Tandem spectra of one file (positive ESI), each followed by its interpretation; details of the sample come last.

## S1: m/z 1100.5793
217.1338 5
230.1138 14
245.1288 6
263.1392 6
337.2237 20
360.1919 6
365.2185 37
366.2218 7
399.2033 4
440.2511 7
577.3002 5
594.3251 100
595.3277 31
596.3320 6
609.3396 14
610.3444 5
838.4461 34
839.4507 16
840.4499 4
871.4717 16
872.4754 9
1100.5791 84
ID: Composition C55H78N11O13+; not identified further. Confidence 0.98. It comes off at 195 s.
Fragment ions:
1100.5791 precursor
360.1919 C19H26N3O4+
263.1392 C14H19N2O3+
245.1288 C14H17N2O2+
230.1138 C9H16N3O4+
217.1338 C13H17N2O+

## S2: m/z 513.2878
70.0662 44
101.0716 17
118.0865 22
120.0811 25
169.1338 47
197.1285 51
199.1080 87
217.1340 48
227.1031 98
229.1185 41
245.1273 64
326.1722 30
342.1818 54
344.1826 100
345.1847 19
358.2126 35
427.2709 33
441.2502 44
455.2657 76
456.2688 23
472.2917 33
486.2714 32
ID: By mass alone: 120.0811 C8H10N+, 118.0865 C5H12NO2+, 101.0716 C4H9N2O+. Possible markers: 120.0811 (phenylalanine immonium). It comes off at 197 s.

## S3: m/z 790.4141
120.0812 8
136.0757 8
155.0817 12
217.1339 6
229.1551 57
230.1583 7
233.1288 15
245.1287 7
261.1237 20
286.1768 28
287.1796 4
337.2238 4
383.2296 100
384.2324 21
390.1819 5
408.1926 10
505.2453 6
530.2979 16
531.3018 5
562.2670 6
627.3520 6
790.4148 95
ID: [M+H]+ of C41H55N7O9; probably CCC(C)C(NC(=O)C1CCCN1C(=O)CNC(=O)C1CCCN1C(=O)C(Cc1ccccc1)NC(=O)C1CCCN1C(=O)C(N)Cc1ccc(O)cc1)C(=O)O or a near isomer. Confidence 0.73. It comes off at 197 s.
Fragment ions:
790.4148 precursor
562.2670 C30H36N5O6+
530.2979 C27H40N5O6+
390.1819 C23H24N3O3+
261.1237 C14H17N2O3+
245.1287 C14H17N2O2+
233.1288 C13H17N2O2+
229.1551 C11H21N2O3+
217.1339 C13H17N2O+
155.0817 C7H11N2O2+
136.0757 C8H10NO+
120.0812 C8H10N+
Possible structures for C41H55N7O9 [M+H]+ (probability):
CCC(C)C(NC(=O)C1CCCN1C(=O)CNC(=O)C1CCCN1C(=O)C(Cc1ccccc1)NC(=O)C1CCCN1C(=O)C(N)Cc1ccc(O)cc1)C(=O)O: 0.73
none of these: 0.27

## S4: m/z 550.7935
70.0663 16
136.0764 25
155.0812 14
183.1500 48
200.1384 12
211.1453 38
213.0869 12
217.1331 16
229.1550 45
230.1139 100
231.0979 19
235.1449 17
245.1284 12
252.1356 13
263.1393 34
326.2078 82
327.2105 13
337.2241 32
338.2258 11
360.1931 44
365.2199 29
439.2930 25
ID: By mass alone: 136.0764 C8H10NO+. Possible markers: 136.0764 (tyrosine immonium). It comes off at 197 s.

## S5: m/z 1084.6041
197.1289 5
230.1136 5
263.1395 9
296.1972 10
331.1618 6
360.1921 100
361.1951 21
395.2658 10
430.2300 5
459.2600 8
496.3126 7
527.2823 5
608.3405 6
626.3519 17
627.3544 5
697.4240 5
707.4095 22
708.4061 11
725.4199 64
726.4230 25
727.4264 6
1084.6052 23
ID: [M+H]+ of C52H81N11O14; a weak lead is CC(C)C(NC(=O)C(NC(=O)C1CCCN1C(=O)C(NC(=O)C(CCC(N)=O)NC(=O)C(N)C(C)O)C(C)O)C(C)C)C(=O)NC(C(=O)N1CCCC1C(=O)N1CCCC1C(=O)NC(Cc1ccccc1)C(=O)O)C(C)C or something close to it. Confidence 0.51. It comes off at 199 s.
Fragment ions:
1084.6052 precursor
296.1972 C15H26N3O3+
263.1395 C14H19N2O3+
230.1136 C9H16N3O4+
197.1289 C10H17N2O2+
Possible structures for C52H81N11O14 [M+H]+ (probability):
CC(C)C(NC(=O)C(NC(=O)C1CCCN1C(=O)C(NC(=O)C(CCC(N)=O)NC(=O)C(N)C(C)O)C(C)O)C(C)C)C(=O)NC(C(=O)N1CCCC1C(=O)N1CCCC1C(=O)NC(Cc1ccccc1)C(=O)O)C(C)C: 0.15
none of these: 0.85

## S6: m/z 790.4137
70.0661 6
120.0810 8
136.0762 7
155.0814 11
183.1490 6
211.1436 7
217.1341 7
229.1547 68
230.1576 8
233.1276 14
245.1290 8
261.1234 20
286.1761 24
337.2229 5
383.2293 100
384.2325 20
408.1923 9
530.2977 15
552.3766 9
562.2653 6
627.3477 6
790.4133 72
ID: [M+H]+ of C41H55N7O9; probably CCC(C)C(NC(=O)C1CCCN1C(=O)CNC(=O)C1CCCN1C(=O)C(Cc1ccccc1)NC(=O)C1CCCN1C(=O)C(N)Cc1ccc(O)cc1)C(=O)O or a near isomer. Confidence 0.72. It comes off at 200 s.
Fragment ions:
790.4133 precursor
627.3477 C39H43N6O2+
530.2977 C27H40N5O6+
286.1761 C13H24N3O4+
261.1234 C14H17N2O3+
245.1290 C14H17N2O2+
233.1276 C11H15N5O+•
229.1547 C11H21N2O3+
217.1341 C13H17N2O+
183.1490 C10H19N2O+
155.0814 C7H11N2O2+
136.0762 C8H10NO+
120.0810 C8H10N+
70.0661 C4H8N+
Possible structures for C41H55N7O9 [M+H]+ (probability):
CCC(C)C(NC(=O)C1CCCN1C(=O)CNC(=O)C1CCCN1C(=O)C(Cc1ccccc1)NC(=O)C1CCCN1C(=O)C(N)Cc1ccc(O)cc1)C(=O)O: 0.72
none of these: 0.28

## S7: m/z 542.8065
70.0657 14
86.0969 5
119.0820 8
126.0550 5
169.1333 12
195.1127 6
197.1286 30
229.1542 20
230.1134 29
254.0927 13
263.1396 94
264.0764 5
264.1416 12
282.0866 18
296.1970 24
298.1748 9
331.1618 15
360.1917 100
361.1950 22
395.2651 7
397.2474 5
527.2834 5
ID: By mass alone: 119.0820 C4H11N2O2+, 70.0657 C4H8N+. It comes off at 201 s.

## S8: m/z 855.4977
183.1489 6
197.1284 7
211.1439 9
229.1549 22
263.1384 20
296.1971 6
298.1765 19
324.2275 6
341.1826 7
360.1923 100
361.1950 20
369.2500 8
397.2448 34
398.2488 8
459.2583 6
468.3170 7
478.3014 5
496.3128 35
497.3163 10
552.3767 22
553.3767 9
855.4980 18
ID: [M+H]+ of C43H66N8O10; a weak lead is CC(C)C(NC(=O)C(NC(=O)C1CCCN1C(=O)C(N)C(C)O)C(C)C)C(=O)NC(C(=O)N1CCCC1C(=O)N1CCCC1C(=O)NC(Cc1ccccc1)C(=O)O)C(C)C or something close to it. Likely class: Polypeptides. Confidence 0.58. It comes off at 202 s.
Fragment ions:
855.4980 precursor
298.1765 C14H24N3O4+
296.1971 C15H26N3O3+
229.1549 C11H21N2O3+
211.1439 C11H19N2O2+
197.1284 C10H17N2O2+
183.1489 C10H19N2O+
Possible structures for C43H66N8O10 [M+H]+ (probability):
CC(C)C(NC(=O)C(NC(=O)C1CCCN1C(=O)C(N)C(C)O)C(C)C)C(=O)NC(C(=O)N1CCCC1C(=O)N1CCCC1C(=O)NC(Cc1ccccc1)C(=O)O)C(C)C: 0.58
none of these: 0.42

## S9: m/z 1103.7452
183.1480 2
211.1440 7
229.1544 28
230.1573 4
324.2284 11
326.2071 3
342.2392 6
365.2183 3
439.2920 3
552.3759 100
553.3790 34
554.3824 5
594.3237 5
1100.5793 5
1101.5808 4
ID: Composition C56H99N10O12+; not identified further. Much of the strong signal is not assigned to this ion. It comes off at 204 s.

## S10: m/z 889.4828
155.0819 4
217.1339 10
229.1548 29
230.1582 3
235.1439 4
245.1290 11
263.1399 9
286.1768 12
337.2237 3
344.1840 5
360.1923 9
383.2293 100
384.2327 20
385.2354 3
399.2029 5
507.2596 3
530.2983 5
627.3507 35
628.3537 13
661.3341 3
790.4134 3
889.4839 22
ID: [M+H]+ of C46H64N8O10; a weak lead is CCC(C)C(NC(=O)C1CCCN1C(=O)CNC(=O)C1CCCN1C(=O)C(Cc1ccccc1)NC(=O)C1CCCN1C(=O)C(Cc1ccc(O)cc1)NC(=O)C(N)C(C)C)C(=O)O or something close to it. Confidence 0.51. It comes off at 205 s.
Fragment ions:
889.4839 precursor
263.1399 C14H19N2O3+
245.1290 C14H17N2O2+
235.1439 C13H19N2O2+
229.1548 C11H21N2O3+
217.1339 C13H17N2O+
155.0819 C7H11N2O2+
Possible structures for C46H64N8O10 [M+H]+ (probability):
CCC(C)C(NC(=O)C1CCCN1C(=O)CNC(=O)C1CCCN1C(=O)C(Cc1ccccc1)NC(=O)C1CCCN1C(=O)C(Cc1ccc(O)cc1)NC(=O)C(N)C(C)C)C(=O)O: 0.38
none of these: 0.62

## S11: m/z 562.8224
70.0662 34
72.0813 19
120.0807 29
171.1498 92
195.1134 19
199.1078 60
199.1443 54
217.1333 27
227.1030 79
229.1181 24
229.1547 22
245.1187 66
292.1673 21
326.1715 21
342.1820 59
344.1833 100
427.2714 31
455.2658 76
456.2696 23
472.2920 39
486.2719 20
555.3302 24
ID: By mass alone: 171.1498 C9H19N2O+, 120.0807 C8H10N+, 72.0813 C4H10N+. Possible markers: 120.0807 (phenylalanine immonium). It comes off at 205 s.

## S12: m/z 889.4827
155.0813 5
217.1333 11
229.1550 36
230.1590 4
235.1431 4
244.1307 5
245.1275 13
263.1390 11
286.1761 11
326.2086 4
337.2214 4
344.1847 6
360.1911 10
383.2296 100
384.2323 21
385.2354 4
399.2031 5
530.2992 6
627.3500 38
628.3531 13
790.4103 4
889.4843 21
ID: [M+H]+ of C46H64N8O10; a weak lead is CCC(C)C(NC(=O)C1CCCN1C(=O)CNC(=O)C1CCCN1C(=O)C(Cc1ccccc1)NC(=O)C1CCCN1C(=O)C(Cc1ccc(O)cc1)NC(=O)C(N)C(C)C)C(=O)O or something close to it. Confidence 0.51. It comes off at 207 s.
Fragment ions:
889.4843 precursor
286.1761 C13H24N3O4+
263.1390 C14H19N2O3+
229.1550 C11H21N2O3+
217.1333 C13H17N2O+
155.0813 C7H11N2O2+
Possible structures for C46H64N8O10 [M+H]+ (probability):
CCC(C)C(NC(=O)C1CCCN1C(=O)CNC(=O)C1CCCN1C(=O)C(Cc1ccccc1)NC(=O)C1CCCN1C(=O)C(Cc1ccc(O)cc1)NC(=O)C(N)C(C)C)C(=O)O: 0.38
none of these: 0.62

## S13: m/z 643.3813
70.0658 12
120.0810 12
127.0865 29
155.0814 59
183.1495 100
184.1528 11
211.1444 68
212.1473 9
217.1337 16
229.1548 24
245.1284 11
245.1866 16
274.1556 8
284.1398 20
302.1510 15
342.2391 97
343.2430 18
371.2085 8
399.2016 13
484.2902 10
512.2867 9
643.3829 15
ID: [M+H]+ of C33H50N6O7; a weak lead is CCC(C)C(NC(=O)C1CCCN1C(=O)C(Cc1ccccc1)NC(=O)C1CCCN1C(=O)CN)C(=O)NC(CC(C)C)C(=O)O or something close to it. Confidence 0.51. It comes off at 207 s.
Fragment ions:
643.3829 precursor
512.2867 C27H38N5O5+
342.2391 C17H32N3O4+
302.1510 C16H20N3O3+
284.1398 C16H18N3O2+
274.1556 C15H20N3O2+
245.1866 C12H25N2O3+
245.1284 C14H17N2O2+
229.1548 C11H21N2O3+
217.1337 C13H17N2O+
211.1444 C11H19N2O2+
183.1495 C10H19N2O+
155.0814 C7H11N2O2+
127.0865 C6H11N2O+
120.0810 C8H10N+
70.0658 C4H8N+
Possible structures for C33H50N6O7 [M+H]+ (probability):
CCC(C)C(NC(=O)C(NC(=O)C1CCCN1C(=O)C(Cc1ccccc1)NC(=O)C1CCCN1C(=O)CN)C(C)CC)C(=O)O: 0.20
CCC(C)C(NC(=O)C1CCCN1C(=O)C(Cc1ccccc1)NC(=O)C1CCCN1C(=O)CN)C(=O)NC(CC(C)C)C(=O)O: 0.08
none of these: 0.72

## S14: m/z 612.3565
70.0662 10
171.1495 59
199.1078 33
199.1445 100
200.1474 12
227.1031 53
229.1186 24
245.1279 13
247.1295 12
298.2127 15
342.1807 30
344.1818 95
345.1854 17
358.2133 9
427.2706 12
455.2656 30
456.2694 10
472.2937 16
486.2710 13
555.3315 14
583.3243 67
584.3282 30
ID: No annotation. It comes off at 211 s.

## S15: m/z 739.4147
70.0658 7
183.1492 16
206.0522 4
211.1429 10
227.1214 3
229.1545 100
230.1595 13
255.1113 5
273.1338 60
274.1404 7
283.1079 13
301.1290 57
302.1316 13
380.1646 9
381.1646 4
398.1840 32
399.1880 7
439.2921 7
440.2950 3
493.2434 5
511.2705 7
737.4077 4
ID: Ion C37H55N8O8+, likely [M+H]+ of C37H54N8O8; structure open. Confidence 0.82. It comes off at 247 s.
Fragment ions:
511.2705 C30H39O7+
398.1840 C20H24N5O4+
283.1079 C16H15N2O3+
255.1113 C11H11N8+
229.1545 C11H21N2O3+
183.1492 C10H19N2O+
70.0658 C4H8N+

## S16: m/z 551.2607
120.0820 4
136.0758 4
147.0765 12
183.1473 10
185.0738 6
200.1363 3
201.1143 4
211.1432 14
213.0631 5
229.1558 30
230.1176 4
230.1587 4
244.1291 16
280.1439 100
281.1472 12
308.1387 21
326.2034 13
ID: Ion C28H35N6O6+, likely [M+H]+ of C28H34N6O6; structure open. Confidence 0.89. It comes off at 250 s.
Fragment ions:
244.1291 C10H18N3O4+
230.1176 C14H16NO2+
229.1558 C11H21N2O3+
213.0631 C7H9N4O4+
211.1432 C9H17N5O+•
147.0765 C5H11N2O3+
136.0758 C8H10NO+

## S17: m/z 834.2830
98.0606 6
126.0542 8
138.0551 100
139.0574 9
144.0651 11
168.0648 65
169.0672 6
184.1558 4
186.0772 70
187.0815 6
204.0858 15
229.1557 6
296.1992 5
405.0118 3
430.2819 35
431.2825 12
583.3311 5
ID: [M+H]+ of C31H53N3O19P2; a weak lead is UDP-3-O-[(3R)-3-hydroxytetradecanoyl]-N-acetyl-glucosamine, CCCCCCCCCCCC(O)CC(=O)OC1C(O)C(CO)OC(OP(=O)(O)OP(=O)(O)OCC2OC(n3ccc(=O)[nH]c3=O)C(O)C2O)C1NC(C)=O or something close to it. Confidence 0.53. It comes off at 252 s.
Fragment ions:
296.1992 C13H31NO4P+
229.1557 C11H21N2O3+
186.0772 C8H12NO4+
144.0651 C6H10NO3+
138.0551 C7H8NO2+
98.0606 C5H8NO+
Possible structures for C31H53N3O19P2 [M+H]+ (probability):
UDP-3-O-[(3R)-3-hydroxytetradecanoyl]-N-acetyl-glucosamine, CCCCCCCCCCCC(O)CC(=O)OC1C(O)C(CO)OC(OP(=O)(O)OP(=O)(O)OCC2OC(n3ccc(=O)[nH]c3=O)C(O)C2O)C1NC(C)=O: 0.53
CCCCCCCCCCCC(O)CC(=O)OC1C(O)C(CO)OC(OP(=O)(OCC2OC(n3ccc(=O)[nH]c3=O)C(O)C2O)OP(=O)(O)O)C1NC(C)=O: 0.07
none of these: 0.40

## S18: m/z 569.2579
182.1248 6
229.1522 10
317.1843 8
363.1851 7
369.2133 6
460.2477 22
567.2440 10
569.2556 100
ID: Tentative composition C26H42NaO12+. A better scan would help confirm this. It comes off at 257 s.

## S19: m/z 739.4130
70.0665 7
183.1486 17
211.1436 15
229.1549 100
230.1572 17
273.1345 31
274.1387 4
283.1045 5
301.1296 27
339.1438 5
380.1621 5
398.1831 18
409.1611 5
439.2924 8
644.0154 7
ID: Ion C37H55N8O8+, likely [M+H]+ of C37H54N8O8; structure open. Likely class: Carboxylic acids and derivatives. Confidence 0.81. It comes off at 259 s.
Fragment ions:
339.1438 C17H23O7+
229.1549 C11H21N2O3+
211.1436 C11H19N2O2+

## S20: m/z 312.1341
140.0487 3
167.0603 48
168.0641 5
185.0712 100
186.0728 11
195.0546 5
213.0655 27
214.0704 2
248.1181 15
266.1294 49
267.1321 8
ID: [M+H]+ of C17H17N3O3; best candidate, uncertain: CC(C)C(NC(=O)c1cc2c(cn1)[nH]c1ccccc12)C(=O)O. Confidence 0.58. It comes off at 267 s.
Fragment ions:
266.1294 C16H16N3O+
248.1181 C16H14N3+
213.0655 C12H9N2O2+
185.0712 C11H9N2O+
167.0603 C11H7N2+
Possible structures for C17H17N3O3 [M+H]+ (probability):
CC(C)C(NC(=O)c1cc2c(cn1)[nH]c1ccccc12)C(=O)O: 0.58
CC(C)C(NC(=O)c1nccc2c1[nH]c1ccccc12)C(=O)O (in silico): 0.05
none of these: 0.37

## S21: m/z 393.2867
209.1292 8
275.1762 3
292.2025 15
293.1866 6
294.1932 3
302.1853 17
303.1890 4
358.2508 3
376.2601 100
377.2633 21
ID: [M+NH4]+ of C21H33N3O3; best candidate, uncertain: CC(C)(C)C(=O)Nc1cc(NC(=O)C(C)(C)C)cc(NC(=O)C(C)(C)C)c1. Confidence 0.67. It comes off at 306 s.
Fragment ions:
376.2601 C21H34N3O3+
293.1866 C16H25N2O3+
292.2025 C16H26N3O2+
209.1292 C11H17N2O2+
Possible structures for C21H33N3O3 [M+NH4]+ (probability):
CC(C)(C)C(=O)Nc1cc(NC(=O)C(C)(C)C)cc(NC(=O)C(C)(C)C)c1: 0.67
N-[3,5-bis(2-methylbutanoylamino)phenyl]-2-methylbutanamide, CCC(C)C(=O)Nc1cc(NC(=O)C(C)CC)cc(NC(=O)C(C)CC)c1: 0.05
none of these: 0.28

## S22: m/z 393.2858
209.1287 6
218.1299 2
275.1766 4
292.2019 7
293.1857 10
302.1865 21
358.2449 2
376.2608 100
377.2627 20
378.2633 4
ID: [M+NH4]+ of C21H33N3O3; best candidate, uncertain: CC(C)(C)C(=O)Nc1cc(NC(=O)C(C)(C)C)cc(NC(=O)C(C)(C)C)c1. Confidence 0.67. It comes off at 308 s.
Fragment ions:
376.2608 C21H34N3O3+
293.1857 C16H25N2O3+
292.2019 C16H26N3O2+
209.1287 C11H17N2O2+
Possible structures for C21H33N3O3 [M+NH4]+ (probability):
CC(C)(C)C(=O)Nc1cc(NC(=O)C(C)(C)C)cc(NC(=O)C(C)(C)C)c1: 0.67
N-[3,5-bis(2-methylbutanoylamino)phenyl]-2-methylbutanamide, CCC(C)C(=O)Nc1cc(NC(=O)C(C)CC)cc(NC(=O)C(C)CC)c1: 0.05
none of these: 0.28

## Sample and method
Organism: Escherichia coli
MS platform: impact HD
Preparation in this study: Dried culture extracted with methanol-water (4:1); UltiMate 3000 UPLC, Kinetex C18 1.7 um 50x2.1 mm column, Bruker maXis Impact Q-TOF, ESI positive mode.
Sample metadata: strain: BL21; extract: methanol-water (4:1); genotype: carries pCap05 vector with Akkermansia BGC
Study: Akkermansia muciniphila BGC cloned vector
